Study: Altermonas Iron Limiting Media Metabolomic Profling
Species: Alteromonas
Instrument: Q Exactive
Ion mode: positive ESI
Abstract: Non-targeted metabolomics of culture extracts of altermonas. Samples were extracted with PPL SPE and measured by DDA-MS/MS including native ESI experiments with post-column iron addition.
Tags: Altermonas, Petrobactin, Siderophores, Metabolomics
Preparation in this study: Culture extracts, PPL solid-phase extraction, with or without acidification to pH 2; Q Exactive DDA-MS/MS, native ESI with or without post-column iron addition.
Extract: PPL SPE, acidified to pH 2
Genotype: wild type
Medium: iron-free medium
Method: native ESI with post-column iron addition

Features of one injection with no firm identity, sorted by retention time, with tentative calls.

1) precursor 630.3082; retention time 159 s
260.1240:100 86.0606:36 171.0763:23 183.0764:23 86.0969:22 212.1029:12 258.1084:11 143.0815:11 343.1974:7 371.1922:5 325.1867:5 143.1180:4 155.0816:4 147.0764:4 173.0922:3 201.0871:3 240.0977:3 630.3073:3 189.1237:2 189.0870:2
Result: Assigned ions: 183.0764 C8H11N2O3+, 171.0763 C7H11N2O3+, 86.0606 C4H8NO+. Likely formula C26H43N7O11 ([M+H]+, ion C26H44N7O11+). Estimated probability 0.81.

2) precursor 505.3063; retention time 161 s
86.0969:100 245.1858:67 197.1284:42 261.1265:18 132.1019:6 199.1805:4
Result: Formula candidates: C31H41N2O4+ 0.54. If right, neutral C31H40N2O4, [M+H]+. If C31H41N2O4+: assigned ions: 261.1265 C19H17O+, 245.1858 C12H25N2O3+, 199.1805 C11H23N2O+, 197.1284 C10H17N2O2+, 132.1019 C6H14NO2+, 86.0969 C5H12N+. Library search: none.

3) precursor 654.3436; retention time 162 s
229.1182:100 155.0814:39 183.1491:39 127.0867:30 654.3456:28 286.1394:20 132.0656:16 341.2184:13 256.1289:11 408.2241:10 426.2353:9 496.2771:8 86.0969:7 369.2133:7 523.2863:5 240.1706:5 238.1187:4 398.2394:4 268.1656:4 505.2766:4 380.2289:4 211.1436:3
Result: Main product ions: 286.1394 C12H20N3O5+, 229.1182 C10H17N2O4+, 183.1491 C10H19N2O+, 155.0814 C7H11N2O2+, 132.0656 C5H10NO3+, 127.0867 C6H11N2O+. Likely formula C29H47N7O10 ([M+H]+, ion C29H48N7O10+). Class: Polypeptides. Estimated probability 0.82.

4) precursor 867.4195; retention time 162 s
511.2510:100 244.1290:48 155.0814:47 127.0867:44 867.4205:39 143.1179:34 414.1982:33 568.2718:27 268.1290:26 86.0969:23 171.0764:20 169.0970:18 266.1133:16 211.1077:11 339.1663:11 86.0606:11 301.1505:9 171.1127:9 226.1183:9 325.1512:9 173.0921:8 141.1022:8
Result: Fragments with one fitting formula: 173.0921 C7H13N2O3+, 171.0764 C7H11N2O3+, 86.0969 C5H12N+, 86.0606 C4H8NO+. No confident formula. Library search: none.

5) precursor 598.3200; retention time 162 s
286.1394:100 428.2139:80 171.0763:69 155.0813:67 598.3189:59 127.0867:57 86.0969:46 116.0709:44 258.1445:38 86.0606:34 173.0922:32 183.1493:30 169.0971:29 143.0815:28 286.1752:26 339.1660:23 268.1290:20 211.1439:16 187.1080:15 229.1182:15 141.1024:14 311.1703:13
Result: Fragments with one fitting formula: 171.0763 C7H11N2O3+, 127.0867 C6H11N2O+, 116.0709 C5H10NO2+, 86.0969 C5H12N+, 86.0606 C4H8NO+. No confident formula. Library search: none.

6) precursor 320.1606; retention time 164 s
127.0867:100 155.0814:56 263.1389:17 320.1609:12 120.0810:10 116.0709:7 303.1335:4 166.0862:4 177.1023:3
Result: Main product ions: 263.1389 C14H19N2O3+, 155.0814 C7H11N2O2+, 127.0867 C6H11N2O+. Likely Gly-Pro-Phe, NCC(=O)N1CCCC1C(=O)NC(Cc1ccccc1)C(=O)O or a close isomer (C16H21N3O4, [M+H]+). Class: Polypeptides. Estimated probability 0.74.
Chance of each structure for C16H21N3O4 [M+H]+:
- Gly-Pro-Phe, NCC(=O)N1CCCC1C(=O)NC(Cc1ccccc1)C(=O)O: 74%
- other: 26%

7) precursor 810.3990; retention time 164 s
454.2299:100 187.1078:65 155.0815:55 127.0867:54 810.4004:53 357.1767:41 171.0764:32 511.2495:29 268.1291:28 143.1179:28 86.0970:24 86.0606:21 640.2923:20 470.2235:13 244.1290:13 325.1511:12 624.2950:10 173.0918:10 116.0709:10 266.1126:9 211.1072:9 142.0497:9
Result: Fragment formulas: 187.1078 C8H15N2O3+, 171.0764 C7H11N2O3+, 155.0815 C7H11N2O2+, 127.0867 C6H11N2O+. Best ion formula, uncertain: C35H56N9O13+. Estimated probability 0.56.

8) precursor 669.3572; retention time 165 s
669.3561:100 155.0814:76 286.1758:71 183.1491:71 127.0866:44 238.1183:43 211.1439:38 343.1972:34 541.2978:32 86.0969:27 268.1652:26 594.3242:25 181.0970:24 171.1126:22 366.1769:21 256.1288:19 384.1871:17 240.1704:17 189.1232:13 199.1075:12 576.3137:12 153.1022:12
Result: Neutral losses: C2H5NO2 to 594.3242. Peaks explained: 286.1758 C13H24N3O4+, 183.1491 C10H19N2O+, 155.0814 C7H11N2O2+, 127.0866 C6H11N2O+. Likely formula C29H48N8O10 ([M+H]+, ion C29H49N8O10+). Estimated probability 0.83.
Chance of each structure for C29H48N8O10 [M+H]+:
- CC(C)CC(NC(=O)C1CCCN1C(=O)CNC(=O)C(NC(=O)C1CCCN1C(=O)CNC(=O)C(C)N)C(C)O)C(=O)NCC(=O)O (in silico): 11%
- other: 89%

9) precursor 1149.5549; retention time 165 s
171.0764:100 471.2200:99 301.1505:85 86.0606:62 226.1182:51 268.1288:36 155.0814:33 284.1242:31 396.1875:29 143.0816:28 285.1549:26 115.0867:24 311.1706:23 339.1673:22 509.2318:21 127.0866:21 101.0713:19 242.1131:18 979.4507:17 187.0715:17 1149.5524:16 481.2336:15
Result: Fragments with one fitting formula: 171.0764 C7H11N2O3+, 143.0816 C6H11N2O2+, 115.0867 C5H11N2O+, 101.0713 C4H9N2O+, 86.0606 C4H8NO+. No confident formula. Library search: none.

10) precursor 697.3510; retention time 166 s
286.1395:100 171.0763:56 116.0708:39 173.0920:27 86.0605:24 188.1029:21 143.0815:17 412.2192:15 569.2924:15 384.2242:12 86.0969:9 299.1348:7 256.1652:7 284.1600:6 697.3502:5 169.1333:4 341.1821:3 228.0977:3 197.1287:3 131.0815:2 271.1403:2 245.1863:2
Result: Tentatively CC(C)CC(NC(=O)CNC(=O)C1CC(O)CN1C(=O)C(C)NC(=O)CN)C(=O)N1CC(O)CC1C(=O)NCC(=O)N1CCCC1C(=O)O or a related isomer (C30H48N8O11, [M+H]+). Estimated probability 0.51.
Chance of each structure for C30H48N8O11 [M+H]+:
- CC(C)CC(NC(=O)CNC(=O)C1CC(O)CN1C(=O)C(C)NC(=O)CN)C(=O)N1CC(O)CC1C(=O)NCC(=O)N1CCCC1C(=O)O: 11%
- other: 89%

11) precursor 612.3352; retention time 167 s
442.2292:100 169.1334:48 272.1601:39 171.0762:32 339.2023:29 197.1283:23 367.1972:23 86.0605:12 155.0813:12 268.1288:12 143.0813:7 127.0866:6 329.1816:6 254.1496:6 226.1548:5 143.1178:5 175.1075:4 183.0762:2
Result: Main product ions: 442.2292 C19H32N5O7+, 272.1601 C12H22N3O4+, 169.1334 C9H17N2O+. Best ion formula, uncertain: C27H46N7O9+. Estimated probability 0.60.

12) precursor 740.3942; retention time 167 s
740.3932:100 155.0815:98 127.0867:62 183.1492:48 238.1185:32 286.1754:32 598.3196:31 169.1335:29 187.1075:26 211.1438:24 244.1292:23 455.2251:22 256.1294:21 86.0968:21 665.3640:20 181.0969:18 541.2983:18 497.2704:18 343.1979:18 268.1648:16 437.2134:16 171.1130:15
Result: Neutral losses: C2H5NO2 to 665.3640. Fragments with one fitting formula: 127.0867 C6H11N2O+, 86.0968 C5H12N+. No confident formula. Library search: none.

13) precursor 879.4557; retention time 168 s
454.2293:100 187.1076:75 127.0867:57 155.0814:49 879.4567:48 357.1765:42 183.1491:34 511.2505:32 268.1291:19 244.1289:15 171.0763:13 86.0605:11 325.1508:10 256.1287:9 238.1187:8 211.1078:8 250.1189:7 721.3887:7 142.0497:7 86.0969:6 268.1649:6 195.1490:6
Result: Fragment formulas: 187.1076 C8H15N2O3+, 155.0814 C7H11N2O2+, 127.0867 C6H11N2O+. Best ion formula, uncertain: C39H63N10O13+. Estimated probability 0.68.

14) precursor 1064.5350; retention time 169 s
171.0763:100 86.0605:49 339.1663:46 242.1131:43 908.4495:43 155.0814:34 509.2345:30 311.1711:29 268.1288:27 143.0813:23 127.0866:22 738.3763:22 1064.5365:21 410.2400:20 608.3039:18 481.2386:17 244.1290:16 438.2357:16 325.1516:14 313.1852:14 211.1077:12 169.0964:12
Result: Fragments with one fitting formula: 171.0763 C7H11N2O3+, 143.0813 C6H11N2O2+, 86.0605 C4H8NO+. No confident formula. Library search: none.

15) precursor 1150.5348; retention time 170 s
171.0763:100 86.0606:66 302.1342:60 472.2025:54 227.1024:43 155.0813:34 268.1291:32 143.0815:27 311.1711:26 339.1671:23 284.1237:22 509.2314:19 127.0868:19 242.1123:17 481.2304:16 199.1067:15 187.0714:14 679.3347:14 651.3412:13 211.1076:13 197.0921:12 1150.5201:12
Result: Fragments with one fitting formula: 171.0763 C7H11N2O3+, 143.0815 C6H11N2O2+, 127.0868 C6H11N2O+, 86.0606 C4H8NO+. No confident formula. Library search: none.

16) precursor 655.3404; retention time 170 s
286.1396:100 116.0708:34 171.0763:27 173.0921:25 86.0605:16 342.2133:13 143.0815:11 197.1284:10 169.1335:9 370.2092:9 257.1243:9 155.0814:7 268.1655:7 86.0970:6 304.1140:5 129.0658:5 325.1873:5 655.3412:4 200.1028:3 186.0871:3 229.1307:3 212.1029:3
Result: Main product ions: 173.0921 C7H13N2O3+, 171.0763 C7H11N2O3+, 116.0708 C5H10NO2+. Likely formula C28H46N8O10 ([M+H]+, ion C28H47N8O10+). Estimated probability 0.86.

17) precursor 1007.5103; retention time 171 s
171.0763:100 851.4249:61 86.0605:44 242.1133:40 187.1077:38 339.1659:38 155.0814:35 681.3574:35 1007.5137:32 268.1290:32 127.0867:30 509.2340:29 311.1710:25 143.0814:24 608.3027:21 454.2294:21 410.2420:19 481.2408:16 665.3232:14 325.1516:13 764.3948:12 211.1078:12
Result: Fragments with one fitting formula: 171.0763 C7H11N2O3+, 143.0814 C6H11N2O2+, 127.0867 C6H11N2O+, 86.0605 C4H8NO+. No confident formula. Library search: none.

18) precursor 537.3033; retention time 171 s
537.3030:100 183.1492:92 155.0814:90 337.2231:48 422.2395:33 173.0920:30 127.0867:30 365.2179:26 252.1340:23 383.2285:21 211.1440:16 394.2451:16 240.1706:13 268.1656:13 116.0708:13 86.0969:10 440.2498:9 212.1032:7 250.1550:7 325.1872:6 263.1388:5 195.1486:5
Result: Peaks explained: 183.1492 C10H19N2O+, 155.0814 C7H11N2O2+. Tentatively CCC(C)C(NC(=O)C1CCCN1C(=O)CNC(=O)C1CCCN1)C(=O)NCC(=O)N1CCCC1C(=O)O or a related isomer (C25H40N6O7, [M+H]+). Estimated probability 0.52.
Chance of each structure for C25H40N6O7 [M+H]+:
- CCC(C)C(NC(=O)C1CCCN1C(=O)CNC(=O)C1CCCN1)C(=O)NCC(=O)N1CCCC1C(=O)O: 29%
- CC(C)CC(NC(=O)C1CCCN1C(=O)CNC(=O)C1CCCN1)C(=O)NCC(=O)N1CCCC1C(=O)O (in silico): 7%
- other: 64%

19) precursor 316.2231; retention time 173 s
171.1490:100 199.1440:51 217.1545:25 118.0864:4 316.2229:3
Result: Tentatively CC(C)C(N)C(=O)NC(C(=O)NC(C(=O)O)C(C)C)C(C)C or a related isomer (C15H29N3O4, [M+H]+). Estimated probability 0.51.
Chance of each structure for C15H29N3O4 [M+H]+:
- CC(C)C(N)C(=O)NC(C(=O)NC(C(=O)O)C(C)C)C(C)C: 44%
- other: 56%

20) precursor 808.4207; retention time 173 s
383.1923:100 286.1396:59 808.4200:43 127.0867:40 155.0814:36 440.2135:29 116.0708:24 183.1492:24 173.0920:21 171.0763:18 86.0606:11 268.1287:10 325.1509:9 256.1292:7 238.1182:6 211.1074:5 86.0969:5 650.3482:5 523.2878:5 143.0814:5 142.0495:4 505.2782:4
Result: Fragments with one fitting formula: 173.0920 C7H13N2O3+, 171.0763 C7H11N2O3+, 127.0867 C6H11N2O+, 116.0708 C5H10NO2+, 86.0606 C4H8NO+. No confident formula. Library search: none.

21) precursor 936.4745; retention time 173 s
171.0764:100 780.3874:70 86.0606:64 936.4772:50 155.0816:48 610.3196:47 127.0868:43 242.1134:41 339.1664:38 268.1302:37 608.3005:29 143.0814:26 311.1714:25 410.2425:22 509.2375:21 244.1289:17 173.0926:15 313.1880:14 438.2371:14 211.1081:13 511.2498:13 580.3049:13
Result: Fragments with one fitting formula: 171.0764 C7H11N2O3+, 143.0814 C6H11N2O2+, 127.0868 C6H11N2O+, 86.0606 C4H8NO+. No confident formula. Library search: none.

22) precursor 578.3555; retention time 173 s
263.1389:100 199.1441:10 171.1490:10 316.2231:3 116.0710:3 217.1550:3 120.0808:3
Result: No confident formula. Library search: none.
